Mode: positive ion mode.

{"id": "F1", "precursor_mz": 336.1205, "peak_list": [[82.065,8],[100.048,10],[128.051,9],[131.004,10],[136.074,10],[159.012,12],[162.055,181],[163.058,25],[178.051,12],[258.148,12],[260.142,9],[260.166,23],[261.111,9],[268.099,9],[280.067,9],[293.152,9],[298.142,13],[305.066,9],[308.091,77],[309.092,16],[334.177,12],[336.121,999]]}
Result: Ion formula probably C18H19NNaO4+. It comes off at 331 s.
Fragment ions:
82.065 C5H8N+
136.074 C6H11NNaO+
162.055 C9H8NO2+
336.121 C18H19NNaO4+ precursor

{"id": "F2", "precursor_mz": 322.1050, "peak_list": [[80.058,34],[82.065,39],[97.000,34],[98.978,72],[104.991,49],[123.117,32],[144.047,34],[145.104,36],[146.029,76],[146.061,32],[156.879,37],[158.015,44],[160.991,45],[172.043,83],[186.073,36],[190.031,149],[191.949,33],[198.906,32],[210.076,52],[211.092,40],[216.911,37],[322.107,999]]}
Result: Ion formula probably C17H17NNaO4+. Another ion of the same compound would help confirm this. It comes off at 313 s.

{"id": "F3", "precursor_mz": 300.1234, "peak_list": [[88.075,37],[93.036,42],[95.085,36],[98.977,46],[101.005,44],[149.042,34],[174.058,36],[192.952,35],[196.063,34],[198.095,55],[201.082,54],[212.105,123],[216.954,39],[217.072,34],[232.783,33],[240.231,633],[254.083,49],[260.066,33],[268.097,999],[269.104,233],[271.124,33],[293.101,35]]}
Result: Likely formula C17H17NO4 ([M+H]+, ion C17H18NO4+). It comes off at 316 s.
Fragment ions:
268.097 C16H14NO3+ loss of CH4O
269.104 C16H15NO3+•
Possible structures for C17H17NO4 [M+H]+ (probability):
COC(=O)c1cc2cc3c4c(c2oc1=O)CCCN4CCC3 (in silico) (21%)
not listed (79%)

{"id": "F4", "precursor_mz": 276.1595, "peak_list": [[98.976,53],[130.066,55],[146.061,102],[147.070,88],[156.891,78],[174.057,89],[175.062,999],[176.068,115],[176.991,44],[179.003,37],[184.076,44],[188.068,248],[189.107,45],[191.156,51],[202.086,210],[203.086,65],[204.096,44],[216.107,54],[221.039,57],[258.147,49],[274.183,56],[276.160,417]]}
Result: Likely formula C16H21NO3 ([M+H]+, ion C16H22NO3+). This scan alone may not settle the call. It comes off at 361 s.
Fragment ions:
175.062 C10H9NO2+•
202.086 C12H12NO2+ loss of C4H10O
258.147 C16H20NO2+ loss of H2O
276.160 C16H22NO3+ precursor

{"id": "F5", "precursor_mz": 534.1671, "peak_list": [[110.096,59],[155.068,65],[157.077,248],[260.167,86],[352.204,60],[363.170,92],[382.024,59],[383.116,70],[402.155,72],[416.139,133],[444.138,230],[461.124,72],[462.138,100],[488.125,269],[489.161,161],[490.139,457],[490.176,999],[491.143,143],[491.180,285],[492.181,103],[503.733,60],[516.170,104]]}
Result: Neutral losses: CO2 to 490.176, C2H6O to 488.125. Low-mass fragments fit 110.096 C7H12N+. It comes off at 371 s.

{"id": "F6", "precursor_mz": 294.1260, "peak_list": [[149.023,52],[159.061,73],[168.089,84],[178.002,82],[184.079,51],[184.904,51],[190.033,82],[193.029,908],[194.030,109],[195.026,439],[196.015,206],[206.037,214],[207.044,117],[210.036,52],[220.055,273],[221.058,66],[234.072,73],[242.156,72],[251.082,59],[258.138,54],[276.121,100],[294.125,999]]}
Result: Reads as calcium adduct ion (CaC12H27O3Cl+). It comes off at 364 s.

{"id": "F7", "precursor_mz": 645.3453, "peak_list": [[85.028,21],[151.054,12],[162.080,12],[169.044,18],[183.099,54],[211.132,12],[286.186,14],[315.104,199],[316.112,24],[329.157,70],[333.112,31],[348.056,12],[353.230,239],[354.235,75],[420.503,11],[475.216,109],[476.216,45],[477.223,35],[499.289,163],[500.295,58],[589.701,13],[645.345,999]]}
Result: Likely formula C30H54O13 ([M+Na]+, ion C30H54NaO13+). It comes off at 369 s.
Fragment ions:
85.028 C4H5O2+
151.054 C12H7+
183.099 C8H16NaO3+
211.132 C12H19O3+
315.104 C12H20NaO8+
329.157 C14H26NaO7+
333.112 C21H17O4+
645.345 C30H54NaO13+ precursor
Possible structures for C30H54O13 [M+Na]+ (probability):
CCCCCCCC(CC(=O)O)OC(=O)CC(CCCCC)OC1OC(C)C(O)C(O)C1OC1OC(C)C(O)C(O)C1O (39%)
CCCCCCCC(CC(=O)OC(CCCCC)CC(=O)O)OC1OC(C)C(O)C(O)C1OC1OC(C)C(O)C(O)C1O (5%)
not listed (56%)

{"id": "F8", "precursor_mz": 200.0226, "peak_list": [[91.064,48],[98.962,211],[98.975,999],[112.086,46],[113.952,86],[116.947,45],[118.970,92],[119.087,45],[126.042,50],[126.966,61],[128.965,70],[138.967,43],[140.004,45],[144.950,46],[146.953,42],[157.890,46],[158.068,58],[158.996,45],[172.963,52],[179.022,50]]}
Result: Reads as inorganic or metal-containing ion. It comes off at 313 s.

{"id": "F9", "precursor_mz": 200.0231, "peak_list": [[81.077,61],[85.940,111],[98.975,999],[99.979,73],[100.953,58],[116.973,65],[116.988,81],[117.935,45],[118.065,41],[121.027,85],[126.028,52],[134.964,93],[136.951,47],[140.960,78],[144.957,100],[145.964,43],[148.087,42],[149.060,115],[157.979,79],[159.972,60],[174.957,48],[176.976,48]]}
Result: Reads as inorganic or metal-containing ion. It comes off at 351 s.

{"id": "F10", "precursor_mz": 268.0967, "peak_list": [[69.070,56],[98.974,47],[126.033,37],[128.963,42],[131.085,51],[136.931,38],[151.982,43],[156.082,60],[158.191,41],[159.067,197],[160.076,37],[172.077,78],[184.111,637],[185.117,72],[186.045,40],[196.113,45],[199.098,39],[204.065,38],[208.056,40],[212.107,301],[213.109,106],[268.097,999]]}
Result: The ion is C16H14NO3+. It comes off at 338 s.
Fragment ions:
131.085 C10H11+
159.067 C10H9NO+•
160.076 C10H10NO+
184.111 C13H14N+ loss of C3O3
196.113 C14H14N+ loss of C2O3
204.065 C11H10NO3+ loss of C5H4
212.107 C14H14NO+ loss of C2O2
268.097 C16H14NO3+ precursor
Possible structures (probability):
Coumarin 343, O=C(O)c1cc2cc3c4c(c2oc1=O)CCCN4CCC3 as [M+H-H2O]+ (30%)
Cc1cc(=O)oc2c1c(=O)n1c3c(cccc23)CCC1 as [M+H]+ (3%)
not listed (67%)

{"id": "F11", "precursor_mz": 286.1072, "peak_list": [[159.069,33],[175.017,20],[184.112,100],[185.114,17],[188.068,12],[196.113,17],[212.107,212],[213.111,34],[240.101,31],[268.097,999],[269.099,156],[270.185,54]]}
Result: [M+H]+ of C16H15NO4, probably Coumarin 343, O=C(O)c1cc2cc3c4c(c2oc1=O)CCCN4CCC3. It comes off at 312 s.
Fragment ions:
184.112 C13H14N+
212.107 C14H14NO+ loss of C2H2O3
268.097 C16H14NO3+ loss of H2O
Possible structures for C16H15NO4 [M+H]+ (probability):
Coumarin 343, O=C(O)c1cc2cc3c4c(c2oc1=O)CCCN4CCC3 (82%)
not listed (18%)

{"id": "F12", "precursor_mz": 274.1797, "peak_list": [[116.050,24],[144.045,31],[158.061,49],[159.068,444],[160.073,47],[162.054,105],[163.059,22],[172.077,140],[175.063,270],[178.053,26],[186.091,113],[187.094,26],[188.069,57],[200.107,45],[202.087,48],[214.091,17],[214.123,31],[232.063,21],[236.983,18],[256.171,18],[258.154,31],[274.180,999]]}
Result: Likely formula C17H23NO2 ([M+H]+, ion C17H24NO2+). This scan alone may not settle the call. It comes off at 345 s.
Fragment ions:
116.050 C8H6N+
144.045 C9H6NO+
158.061 C10H8NO+
159.068 C10H9NO+•
175.063 C10H9NO2+•
186.091 C12H12NO+ loss of C5H12O
200.107 C13H14NO+ loss of C4H10O
214.123 C14H16NO+ loss of C3H8O
256.171 C17H22NO+ loss of H2O
274.180 C17H24NO2+ precursor
Possible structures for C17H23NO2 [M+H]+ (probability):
2-n-octyl-4-hydroxyquinoline N-oxide, CCCCCCCCc1cc(O)c2ccccc2[n+]1[O-] (42%)
2-heptyl-1-methoxy-4(1H)-quinolinone, CCCCCCCc1cc(=O)c2ccccc2n1OC (12%)
not listed (46%)

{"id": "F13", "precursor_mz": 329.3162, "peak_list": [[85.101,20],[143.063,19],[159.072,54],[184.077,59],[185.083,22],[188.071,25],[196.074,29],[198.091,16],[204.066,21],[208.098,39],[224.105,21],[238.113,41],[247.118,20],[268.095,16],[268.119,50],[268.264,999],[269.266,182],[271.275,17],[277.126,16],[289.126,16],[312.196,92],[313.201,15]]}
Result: Tentatively N,N-dimethyl-3-(tetradecanoylamino)propan-1-amine oxide, CCCCCCCCCCCCCC(=O)NCCC[N+](C)(C)[O-] or a related isomer (C19H40N2O2, [M+H]+). It comes off at 347 s.
Fragment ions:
268.264 C17H34NO+ loss of C2H7NO
Possible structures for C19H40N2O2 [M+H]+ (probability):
N,N-dimethyl-3-(tetradecanoylamino)propan-1-amine oxide, CCCCCCCCCCCCCC(=O)NCCC[N+](C)(C)[O-] (55%)
not listed (45%)

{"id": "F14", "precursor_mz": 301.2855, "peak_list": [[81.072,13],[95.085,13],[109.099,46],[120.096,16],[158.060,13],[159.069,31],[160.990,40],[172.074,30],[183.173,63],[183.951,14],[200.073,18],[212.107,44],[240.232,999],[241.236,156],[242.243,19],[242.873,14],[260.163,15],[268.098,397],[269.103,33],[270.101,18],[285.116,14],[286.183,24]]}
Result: Likely formula C17H36N2O2 ([M+H]+, ion C17H37N2O2+). This scan alone may not settle the call. It comes off at 310 s.
Fragment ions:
240.232 C15H30NO+ loss of C2H7NO
Possible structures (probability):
lauramidopropyl dimethylamine oxide, CCCCCCCCCCCC(=O)NCCC[N+](C)(C)[O-] as [M+H]+ (30%)
3-(dodecanoylamino)propyl-hydroxy-dimethylazanium, CCCCCCCCCCCC(=O)NCCC[N+](C)(C)O as [M]+ (4%)
not listed (66%)

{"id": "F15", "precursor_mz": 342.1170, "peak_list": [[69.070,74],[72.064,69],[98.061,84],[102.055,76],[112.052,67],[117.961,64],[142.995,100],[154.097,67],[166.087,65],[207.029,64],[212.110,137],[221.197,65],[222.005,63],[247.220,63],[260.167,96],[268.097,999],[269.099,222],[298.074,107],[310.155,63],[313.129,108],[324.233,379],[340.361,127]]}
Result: Low-mass fragments fit 154.097 C7H12N3O+, 102.055 C4H8NO2+, 69.070 C5H9+. It comes off at 343 s.

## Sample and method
Sample origin: Pseudomonas aeruginosa
Instrument: impact
Medium: LB
Setting: static 24-well plate, 37 C
Strain: PAO1
Time: 72 h
Study: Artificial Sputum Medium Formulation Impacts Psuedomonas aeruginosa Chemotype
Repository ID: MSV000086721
